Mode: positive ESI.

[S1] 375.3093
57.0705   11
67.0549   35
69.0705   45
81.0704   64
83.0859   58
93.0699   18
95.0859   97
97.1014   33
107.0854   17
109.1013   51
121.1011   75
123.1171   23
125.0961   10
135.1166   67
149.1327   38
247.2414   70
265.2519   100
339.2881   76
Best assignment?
Probably MG 18:0;O, C21H42O5, as [M+H]+. tR 9.8 min.
Peak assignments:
- 57.0705 = C4H9+
- 67.0549 = C5H7+
- 69.0705 = C5H9+
- 81.0704 = C6H9+
- 83.0859 = C6H11+
- 93.0699 = C7H9+
- 95.0859 = C7H11+
- 97.1014 = C7H13+
- 107.0854 = C8H11+
- 109.1013 = C8H13+
- 121.1011 = C9H13+
- 123.1171 = C9H15+
- 125.0961 = C8H13O+
- 135.1166 = C10H15+
- 149.1327 = C11H17+
- 247.2414 = C18H31+
- 265.2519 = C18H33O+
- 339.2881 = C21H39O3+ (2 H2O lost)

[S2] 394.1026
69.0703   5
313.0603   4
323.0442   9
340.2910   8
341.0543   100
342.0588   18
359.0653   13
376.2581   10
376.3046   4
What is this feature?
Precursor loses H2O + NH3 to 359.0653. By mass alone: 69.0703 C5H9+. Ranked ion formulas (unconfirmed): C20H16N3O6+ (60% of fragment height). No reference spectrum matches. tR 9.8 min.

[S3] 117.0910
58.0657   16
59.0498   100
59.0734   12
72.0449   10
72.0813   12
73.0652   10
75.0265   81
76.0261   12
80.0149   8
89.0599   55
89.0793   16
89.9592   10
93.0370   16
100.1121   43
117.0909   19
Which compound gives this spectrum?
Tentative composition C6H13O2+. May be an in-source fragment. Much of the strong signal is not assigned to this ion. tR 9.7 min.

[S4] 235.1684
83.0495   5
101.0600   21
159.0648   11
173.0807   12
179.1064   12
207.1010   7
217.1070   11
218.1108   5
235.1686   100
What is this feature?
Ion C15H23O2+, likely [M+H]+ of C15H22O2; structure open. tR 9.9 min.

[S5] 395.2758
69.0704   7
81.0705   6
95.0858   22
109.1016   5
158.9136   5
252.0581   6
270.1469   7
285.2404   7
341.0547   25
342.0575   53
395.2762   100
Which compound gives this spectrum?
Ion formula C21H40NaO5+; adduct and structure open. Another ion of the same compound would help confirm this. tR 9.9 min.

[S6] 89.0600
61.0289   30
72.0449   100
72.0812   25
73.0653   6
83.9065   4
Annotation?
Precursor loses C2H4 to 61.0289. By mass alone: 73.0653 C4H9O+, 61.0289 C2H5O2+. Formula: undetermined. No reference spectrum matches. tR 9.8 min.

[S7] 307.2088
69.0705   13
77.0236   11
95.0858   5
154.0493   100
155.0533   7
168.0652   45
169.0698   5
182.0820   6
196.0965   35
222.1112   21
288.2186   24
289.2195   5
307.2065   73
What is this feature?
Ion C18H28NO3+, likely [M+H]+ of C18H27NO3; structure open. What was isolated is the M+1 isotope of that ion. tR 10.0 min.

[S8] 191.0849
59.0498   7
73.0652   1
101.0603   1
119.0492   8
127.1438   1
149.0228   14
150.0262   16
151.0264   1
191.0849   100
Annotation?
By mass alone: 101.0603 C5H9O2+, 73.0652 C4H9O+, 59.0498 C3H7O+. Formula: undetermined. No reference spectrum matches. tR 9.7 min.

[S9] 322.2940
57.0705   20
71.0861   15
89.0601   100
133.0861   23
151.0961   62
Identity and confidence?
Likely 2-[2-(2-undecoxyethoxy)ethoxy]ethanol, CCCCCCCCCCCOCCOCCOCCO or a close isomer (C17H36O4, [M+NH4]+). tR 9.9 min.
Peak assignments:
- 57.0705 = C4H9+
- 71.0861 = C5H11+
- 151.0961 = C6H15O4+
Structure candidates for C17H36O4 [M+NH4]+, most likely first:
- 2-[2-(2-undecoxyethoxy)ethoxy]ethanol, CCCCCCCCCCCOCCOCCOCCO, p=0.72
- other, p=0.28

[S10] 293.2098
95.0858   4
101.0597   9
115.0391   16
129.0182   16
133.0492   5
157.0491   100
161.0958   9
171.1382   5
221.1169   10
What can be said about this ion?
Ion formula C18H29O3+; adduct and structure open. This scan alone may not settle the call. Much of the strong signal is not assigned to this ion. tR 9.8 min.

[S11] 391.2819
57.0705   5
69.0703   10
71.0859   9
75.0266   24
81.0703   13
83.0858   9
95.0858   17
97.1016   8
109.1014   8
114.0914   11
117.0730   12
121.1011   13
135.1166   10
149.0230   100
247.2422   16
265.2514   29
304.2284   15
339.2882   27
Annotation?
Tentative composition C24H39O4+. tR 9.8 min.
Peak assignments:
- 57.0705 = C4H9+
- 69.0703 = C5H9+
- 71.0859 = C5H11+
- 81.0703 = C6H9+
- 83.0858 = C6H11+
- 95.0858 = C7H11+
- 97.1016 = C7H13+
- 109.1014 = C8H13+
- 121.1011 = C9H13+
- 135.1166 = C10H15+
- 149.0230 = C8H5O3+
- 247.2422 = C18H31+
- 265.2514 = C18H33O+

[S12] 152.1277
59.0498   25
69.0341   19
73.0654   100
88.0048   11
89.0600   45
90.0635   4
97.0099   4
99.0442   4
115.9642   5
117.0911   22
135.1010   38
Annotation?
Likely 2-(2-Ethoxyethoxy)ethanol, CCOCCOCCO (C6H14O3, [M+NH4]+). tR 9.9 min.
Peak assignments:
- 59.0498 = C3H7O+ (C3H11NO2 lost)
- 69.0341 = C4H5O+ (C2H13NO2 lost)
- 73.0654 = C4H9O+ (*CCOCC)
- 89.0600 = C4H9O2+ (C2H9NO lost)
- 117.0911 = C6H13O2+ (H2O + NH3 lost)
- 135.1010 = C6H15O3+ (NH3 lost)
Structure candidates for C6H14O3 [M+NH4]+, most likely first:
- 2-(2-Ethoxyethoxy)ethanol, CCOCCOCCO, p=0.78
- other, p=0.22

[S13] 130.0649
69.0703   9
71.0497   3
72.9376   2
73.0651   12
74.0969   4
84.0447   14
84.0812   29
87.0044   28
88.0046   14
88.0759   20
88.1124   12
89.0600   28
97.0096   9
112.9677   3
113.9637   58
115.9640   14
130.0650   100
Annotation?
Tentative composition C9H8N+. This spectrum alone may not be enough to confirm it. Much of the strong signal is not assigned to this ion. tR 9.8 min.

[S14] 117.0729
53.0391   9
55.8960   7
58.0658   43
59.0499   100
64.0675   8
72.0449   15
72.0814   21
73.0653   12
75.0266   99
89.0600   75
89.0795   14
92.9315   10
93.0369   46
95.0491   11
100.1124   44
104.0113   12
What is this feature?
Precursor loses CO to 89.0795, C3H6 to 75.0266. Formula: undetermined. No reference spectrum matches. tR 9.7 min.

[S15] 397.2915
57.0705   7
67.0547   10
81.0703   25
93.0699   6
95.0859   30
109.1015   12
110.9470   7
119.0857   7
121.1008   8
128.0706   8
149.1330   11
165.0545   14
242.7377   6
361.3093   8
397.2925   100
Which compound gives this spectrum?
Probably MG 18:0;O, C21H42O5, as [M+Na]+. Another ion of the same compound would help confirm this. tR 9.8 min.
Peak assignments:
- 57.0705 = C4H9+
- 67.0547 = C5H7+
- 81.0703 = C6H9+
- 93.0699 = C7H9+
- 95.0859 = C7H11+
- 109.1015 = C8H13+
- 119.0857 = C9H11+
- 121.1008 = C9H13+
- 149.1330 = C11H17+
- 397.2925 = precursor

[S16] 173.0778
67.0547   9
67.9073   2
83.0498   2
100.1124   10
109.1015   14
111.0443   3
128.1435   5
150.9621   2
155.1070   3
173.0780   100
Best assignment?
Tentative composition C6H14NaO4+. tR 9.9 min.

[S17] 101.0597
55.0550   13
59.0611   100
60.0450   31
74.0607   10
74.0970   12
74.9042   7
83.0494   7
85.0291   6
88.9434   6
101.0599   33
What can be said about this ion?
Ion formula C5H9O2+; adduct and structure open. Much of the strong signal is not assigned to this ion. tR 9.7 min.

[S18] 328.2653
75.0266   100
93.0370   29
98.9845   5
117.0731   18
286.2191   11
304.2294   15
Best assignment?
Precursor loses C3H6 to 286.2191. Ranked ion formulas (unconfirmed): C19H38NOS+ (66% of fragment height). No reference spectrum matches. tR 10.0 min.

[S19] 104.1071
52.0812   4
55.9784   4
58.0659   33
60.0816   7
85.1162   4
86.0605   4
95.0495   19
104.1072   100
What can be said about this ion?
Likely Choline, C[N+](C)(C)CCO (C5H14NO, [M]+). tR 9.9 min.
Peak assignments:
- 58.0659 = C3H8N+ dimethyliminium
- 60.0816 = C3H10N+ protonated trimethylamine
- 104.1072 = precursor
Structure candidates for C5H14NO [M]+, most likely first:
- Choline, C[N+](C)(C)CCO, p=0.85
- other, p=0.15

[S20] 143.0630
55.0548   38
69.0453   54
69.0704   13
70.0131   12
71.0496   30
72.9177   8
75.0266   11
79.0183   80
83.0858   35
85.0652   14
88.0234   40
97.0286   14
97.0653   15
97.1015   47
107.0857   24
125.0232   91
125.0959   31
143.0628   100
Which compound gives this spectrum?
Tentative composition C6H11N2S+. This spectrum alone may not be enough to confirm it. Much of the strong signal is not assigned to this ion. tR 9.7 min.

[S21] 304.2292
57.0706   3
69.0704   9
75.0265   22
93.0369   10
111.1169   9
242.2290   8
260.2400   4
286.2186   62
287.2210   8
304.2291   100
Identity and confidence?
Precursor loses H2O to 286.2186. Ranked ion formulas (unconfirmed): C16H34NO2S+ (67% of fragment height). Top candidate: [M+H]+ of C16H33NO2S. If C16H34NO2S+: main product ions: 286.2186 C16H32NOS+, 260.2400 C15H34NS+, 111.1169 C8H15+, 93.0369 C3H9OS+, 75.0265 C3H7S+, 69.0704 C5H9+, 57.0706 C4H9+. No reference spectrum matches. tR 9.8 min.

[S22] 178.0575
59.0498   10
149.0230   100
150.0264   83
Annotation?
Precursor loses C2H4 to 150.0264. By mass alone: 59.0498 C3H7O+. Formula: undetermined. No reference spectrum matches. tR 9.8 min.

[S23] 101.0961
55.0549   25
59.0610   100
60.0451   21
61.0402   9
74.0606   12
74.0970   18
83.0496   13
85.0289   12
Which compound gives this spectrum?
Tentative composition C6H13O+. Much of the strong signal is not assigned to this ion. tR 9.8 min.

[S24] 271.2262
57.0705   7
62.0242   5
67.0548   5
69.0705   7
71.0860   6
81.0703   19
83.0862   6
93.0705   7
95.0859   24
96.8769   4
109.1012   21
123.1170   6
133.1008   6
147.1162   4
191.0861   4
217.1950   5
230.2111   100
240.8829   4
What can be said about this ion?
Ion C16H31O3+, likely [M+H]+ of C16H30O3; structure open. Much of the strong signal is not assigned to this ion. tR 9.9 min.

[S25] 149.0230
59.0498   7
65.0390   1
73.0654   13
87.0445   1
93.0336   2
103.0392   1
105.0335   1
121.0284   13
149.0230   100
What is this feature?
Ion formula C8H5O3+; adduct and structure open. tR 9.7 min.

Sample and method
The study covers: Bacteria, Fungi
Instrument: Q Exactive Plus
Setting: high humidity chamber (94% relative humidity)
Material: building material coupon swab
Dataset: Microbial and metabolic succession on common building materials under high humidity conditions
Keywords: metabolomics, built environment
Accession: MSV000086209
